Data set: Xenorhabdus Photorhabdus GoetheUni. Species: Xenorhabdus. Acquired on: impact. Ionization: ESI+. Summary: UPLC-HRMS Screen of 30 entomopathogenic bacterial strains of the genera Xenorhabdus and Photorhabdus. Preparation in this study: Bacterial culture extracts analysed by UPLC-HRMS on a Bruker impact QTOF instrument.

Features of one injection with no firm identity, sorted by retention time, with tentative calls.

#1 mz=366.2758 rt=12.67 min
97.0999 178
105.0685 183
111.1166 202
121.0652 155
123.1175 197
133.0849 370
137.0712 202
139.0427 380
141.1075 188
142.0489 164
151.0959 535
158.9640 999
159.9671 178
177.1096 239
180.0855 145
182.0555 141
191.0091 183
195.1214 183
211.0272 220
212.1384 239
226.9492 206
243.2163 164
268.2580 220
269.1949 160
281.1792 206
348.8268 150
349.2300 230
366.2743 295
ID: Ion formula C23H37NNaO+; adduct and structure open. Another ion of the same compound would help confirm this. Some main peaks are unassigned, so the spectrum may be mixed.

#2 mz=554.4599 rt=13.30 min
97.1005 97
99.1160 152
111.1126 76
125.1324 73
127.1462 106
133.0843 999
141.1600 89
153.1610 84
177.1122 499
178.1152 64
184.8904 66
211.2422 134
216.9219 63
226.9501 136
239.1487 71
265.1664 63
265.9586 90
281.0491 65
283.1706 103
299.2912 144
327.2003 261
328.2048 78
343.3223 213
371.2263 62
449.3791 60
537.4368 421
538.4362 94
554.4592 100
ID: Tentatively CCCCCCCCCCCCCCCOCCOCCOCCOCCOCCOCCOCCO or a related isomer (C29H60O8, [M+NH4]+).
Possible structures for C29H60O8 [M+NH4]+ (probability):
- CCCCCCCCCCCCCCCOCCOCCOCCOCCOCCOCCOCCO 0.51
- other 0.49
Peaks:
- 97.1005 C7H13+
- 99.1160 C7H15+
- 125.1324 C9H17+
- 127.1462 C9H19+
- 153.1610 C11H21+
- 211.2422 C15H31+
- 283.1706 C12H27O7+
- 299.2912 C19H39O2+
- 327.2003 C14H31O8+
- 449.3791 C25H53O6+
- 537.4368 C29H61O8+ loss of NH3
- 554.4592 C29H64NO8+ precursor

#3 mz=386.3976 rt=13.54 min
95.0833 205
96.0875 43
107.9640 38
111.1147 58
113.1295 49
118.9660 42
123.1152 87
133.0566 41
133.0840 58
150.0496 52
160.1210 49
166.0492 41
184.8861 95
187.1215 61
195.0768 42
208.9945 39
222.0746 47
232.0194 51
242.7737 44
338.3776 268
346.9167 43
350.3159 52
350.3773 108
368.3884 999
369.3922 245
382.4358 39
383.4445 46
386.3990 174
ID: Best ion formula, uncertain: C24H52NO2+.
Peaks:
- 95.0833 C7H11+
- 111.1147 C8H15+
- 123.1152 C9H15+
- 338.3776 C23H48N+ loss of CH4O2
- 350.3773 C24H48N+ loss of 2 H2O
- 368.3884 C24H50NO+ loss of H2O
- 386.3990 C24H52NO2+ precursor

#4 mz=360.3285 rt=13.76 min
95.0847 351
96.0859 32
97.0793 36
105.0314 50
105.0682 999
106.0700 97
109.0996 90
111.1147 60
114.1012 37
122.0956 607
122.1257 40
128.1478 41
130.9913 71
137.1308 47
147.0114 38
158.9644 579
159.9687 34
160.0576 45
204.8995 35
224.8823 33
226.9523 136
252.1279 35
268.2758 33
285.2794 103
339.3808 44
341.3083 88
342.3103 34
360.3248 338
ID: Ion C24H42NO+, likely [M+H]+ of C24H41NO; structure open. Class: Fatty Acyls. This scan alone may not settle the call.
Possible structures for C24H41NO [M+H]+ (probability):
- C16 0 N-Acyl 2-phenylethylamine, CCCCCCCCCCCCCCCC(=O)NCCc1ccccc1 0.30
- other 0.70
Peaks:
- 95.0847 C7H11+
- 105.0314 C7H5O+
- 105.0682 C8H9+
- 109.0996 C8H13+
- 111.1147 C8H15+
- 122.0956 C8H12N+
- 137.1308 C10H17+
- 360.3248 C24H42NO+ precursor

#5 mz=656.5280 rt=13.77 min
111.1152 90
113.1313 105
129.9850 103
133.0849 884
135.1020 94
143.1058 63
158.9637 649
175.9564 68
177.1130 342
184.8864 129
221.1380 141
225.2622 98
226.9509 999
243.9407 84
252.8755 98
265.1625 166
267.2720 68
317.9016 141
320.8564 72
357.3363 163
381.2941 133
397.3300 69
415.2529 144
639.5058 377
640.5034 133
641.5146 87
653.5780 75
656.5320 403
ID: Best ion formula, uncertain: C34H74NO10+.

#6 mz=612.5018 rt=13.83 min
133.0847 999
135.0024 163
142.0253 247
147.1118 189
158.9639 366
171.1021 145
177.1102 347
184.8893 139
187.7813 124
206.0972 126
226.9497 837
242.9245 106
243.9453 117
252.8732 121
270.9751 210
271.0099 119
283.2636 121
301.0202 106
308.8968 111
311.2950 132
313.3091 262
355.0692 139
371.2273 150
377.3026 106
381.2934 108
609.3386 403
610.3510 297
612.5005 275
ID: Tentatively CCCCCCCCCCCCCCCCOCCOCCOCCOCCOCCOCCOCCOCCO or a related isomer (C32H66O9, [M+NH4]+).

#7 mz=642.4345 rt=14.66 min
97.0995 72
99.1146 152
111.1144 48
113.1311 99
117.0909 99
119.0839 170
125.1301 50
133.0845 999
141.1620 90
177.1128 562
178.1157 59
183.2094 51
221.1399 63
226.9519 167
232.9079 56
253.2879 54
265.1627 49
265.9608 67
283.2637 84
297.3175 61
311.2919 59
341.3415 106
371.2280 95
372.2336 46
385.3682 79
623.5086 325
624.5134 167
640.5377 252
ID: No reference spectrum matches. No confident formula. Fragments with one fitting formula: 141.1620 C10H21+, 125.1301 C9H17+, 113.1311 C8H17+, 99.1146 C7H15+, 97.0995 C7H13+.
